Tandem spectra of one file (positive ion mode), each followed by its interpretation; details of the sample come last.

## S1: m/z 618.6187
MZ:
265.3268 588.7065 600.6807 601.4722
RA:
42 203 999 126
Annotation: Composition C41H80NO2+; not identified further. A better scan would help confirm this. Much of the strong signal is not assigned to this ion. Observed at 1494 s.

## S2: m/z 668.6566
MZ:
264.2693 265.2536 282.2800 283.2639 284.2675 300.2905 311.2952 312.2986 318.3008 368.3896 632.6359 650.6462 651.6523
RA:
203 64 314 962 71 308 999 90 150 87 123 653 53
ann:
[C18H34N+] [C18H33O+] [C18H36NO+] [C18H35O2+] - [C18H38NO2+] [C20H39O2+] - [C18H40NO3+] [C24H50NO+] [C42H82NO2+] [C42H84NO3+] -
Annotation: Likely the lipid Cer 42:0;O3 (C42H85NO4, [M+H]+). Estimated probability 0.75. Observed at 1495 s.

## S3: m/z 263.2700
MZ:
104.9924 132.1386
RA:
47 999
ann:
- [C7H18NO+]
Annotation: Ion formula probably C14H35N2O2+. Estimated probability 0.74. Observed at 1501 s.

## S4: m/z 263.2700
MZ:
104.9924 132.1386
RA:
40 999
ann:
- [C7H18NO+]
Annotation: Ion formula probably C14H35N2O2+. Estimated probability 0.74. Observed at 1514 s.

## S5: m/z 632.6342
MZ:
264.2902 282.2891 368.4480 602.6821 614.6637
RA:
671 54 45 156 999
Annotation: Composition C42H82NO2+; not identified further. A better scan would help confirm this. Much of the strong signal is not assigned to this ion. Observed at 1521 s.

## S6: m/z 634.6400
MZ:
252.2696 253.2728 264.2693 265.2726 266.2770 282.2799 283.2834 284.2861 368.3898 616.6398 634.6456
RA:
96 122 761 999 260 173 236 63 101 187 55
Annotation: Ion formula probably C42H82NO2+. The selected precursor is its M+2 isotope peak. Observed at 1521 s.

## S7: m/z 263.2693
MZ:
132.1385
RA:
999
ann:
[C7H18NO+]
Annotation: Ion formula probably C14H35N2O2+. Estimated probability 0.74. Observed at 1525 s.

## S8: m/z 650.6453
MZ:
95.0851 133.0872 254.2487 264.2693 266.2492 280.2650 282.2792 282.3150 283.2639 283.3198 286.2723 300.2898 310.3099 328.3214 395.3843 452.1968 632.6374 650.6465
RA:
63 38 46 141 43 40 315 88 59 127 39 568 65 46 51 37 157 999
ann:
[C7H11+] - [C16H32NO+] [C18H34N+] [C17H32NO+] [C18H34NO+] [C18H36NO+] [C19H40N+] [C18H35O2+] - - [C18H38NO2+] [C20H40NO+] [C20H42NO2+] - - [C42H82NO2+] [C42H84NO3+ (precursor)]
Annotation: Likely formula C42H85NO4 ([M+H-H2O]+, ion C42H84NO3+). Estimated probability 0.77. Observed at 1527 s.

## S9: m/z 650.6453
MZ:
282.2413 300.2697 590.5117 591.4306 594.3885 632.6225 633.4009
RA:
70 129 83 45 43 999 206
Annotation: Ion formula probably C42H84NO3+. Observed at 1528 s.

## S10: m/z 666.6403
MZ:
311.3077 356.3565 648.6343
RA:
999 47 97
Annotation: Ion formula probably C42H84NO4+. Much of the strong signal is not assigned to this ion. Observed at 1531 s.

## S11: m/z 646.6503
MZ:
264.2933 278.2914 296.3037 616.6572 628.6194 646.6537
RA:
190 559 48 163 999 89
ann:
- - - - [C43H80O2+•] [C43H84NO2+ (precursor)]
Annotation: Likely formula C43H85NO3 ([M+H-H2O]+, ion C43H84NO2+). A better scan would help confirm this. Estimated probability 0.92. Observed at 1533 s.

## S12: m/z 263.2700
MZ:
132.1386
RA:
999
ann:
[C7H18NO+]
Annotation: Ion formula probably C14H35N2O2+. Estimated probability 0.74. Observed at 1536 s.

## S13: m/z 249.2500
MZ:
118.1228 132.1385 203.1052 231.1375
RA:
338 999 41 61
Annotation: Unassigned. Observed at 1540 s.

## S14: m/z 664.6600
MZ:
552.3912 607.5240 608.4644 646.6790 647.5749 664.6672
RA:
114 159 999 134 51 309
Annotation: Ion formula probably C43H86NO3+. Much of the strong signal is not assigned to this ion. Observed at 1546 s.

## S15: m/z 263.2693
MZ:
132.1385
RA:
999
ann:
[C7H18NO+]
Annotation: Ion formula probably C14H35N2O2+. Estimated probability 0.74. Observed at 1549 s.

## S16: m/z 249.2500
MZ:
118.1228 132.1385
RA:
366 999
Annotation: Unknown. Observed at 1557 s.

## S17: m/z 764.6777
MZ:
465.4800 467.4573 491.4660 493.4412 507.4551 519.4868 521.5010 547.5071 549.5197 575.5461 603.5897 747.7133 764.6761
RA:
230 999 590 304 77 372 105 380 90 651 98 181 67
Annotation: Composition C47H90NO6+; not identified further. A better scan would help confirm this. Observed at 1567 s.

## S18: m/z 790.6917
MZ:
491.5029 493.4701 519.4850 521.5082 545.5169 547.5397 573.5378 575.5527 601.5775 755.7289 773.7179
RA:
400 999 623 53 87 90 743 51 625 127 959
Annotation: Composition C49H92NO6+; not identified further. A better scan would help confirm this. Observed at 1568 s.

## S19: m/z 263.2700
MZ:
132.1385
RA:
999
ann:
[C7H18NO+]
Annotation: Ion formula probably C14H35N2O2+. Estimated probability 0.74. Observed at 1569 s.

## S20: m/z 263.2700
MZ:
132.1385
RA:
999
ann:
[C7H18NO+]
Annotation: Ion formula probably C14H35N2O2+. Estimated probability 0.74. Observed at 1577 s.

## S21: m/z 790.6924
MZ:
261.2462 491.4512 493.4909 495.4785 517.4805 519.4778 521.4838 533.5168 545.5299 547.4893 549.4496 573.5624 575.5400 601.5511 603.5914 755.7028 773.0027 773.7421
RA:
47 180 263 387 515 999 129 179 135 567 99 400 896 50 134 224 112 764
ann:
- - - [C32H63O3+] [C31H65O5+] [C34H63O3+] - - [C37H69O2+] - [C34H61O5+] [C39H73O2+] [C38H71O3+] - - - - -
Annotation: Ion formula probably C49H92NO6+. Observed at 1578 s.

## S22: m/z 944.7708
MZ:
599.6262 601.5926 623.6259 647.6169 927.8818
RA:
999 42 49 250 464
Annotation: Composition C61H102NO6+; not identified further. A better scan would help confirm this. Observed at 1591 s.

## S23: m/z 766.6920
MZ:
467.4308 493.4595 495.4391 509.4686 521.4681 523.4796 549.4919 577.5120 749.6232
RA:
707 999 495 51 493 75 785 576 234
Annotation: Ion formula probably C47H92NO6+. Observed at 1598 s.

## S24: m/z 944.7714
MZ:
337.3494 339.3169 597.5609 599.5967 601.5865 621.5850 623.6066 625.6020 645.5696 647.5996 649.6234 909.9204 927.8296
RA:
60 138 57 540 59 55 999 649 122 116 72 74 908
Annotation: Ion formula probably C61H102NO6+. Observed at 1601 s.

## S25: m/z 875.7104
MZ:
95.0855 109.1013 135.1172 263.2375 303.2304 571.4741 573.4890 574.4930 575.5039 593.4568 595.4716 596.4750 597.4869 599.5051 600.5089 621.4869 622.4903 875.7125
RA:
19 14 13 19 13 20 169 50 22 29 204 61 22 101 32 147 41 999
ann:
[C7H11+] [C8H13+] [C10H15+] [C18H31O+] [C18H32NaO2+] [C37H63O4+] - - - - - - - - - - - [C55H96NaO6+ (precursor)]
Annotation: Ion formula probably C55H96NaO6+. Observed at 1611 s.

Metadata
Source: Homo sapiens
Acquired on: LTQ Velos ETD
Material: blood plasma
Method: LC-MS/MS lipidomics, positive mode
Data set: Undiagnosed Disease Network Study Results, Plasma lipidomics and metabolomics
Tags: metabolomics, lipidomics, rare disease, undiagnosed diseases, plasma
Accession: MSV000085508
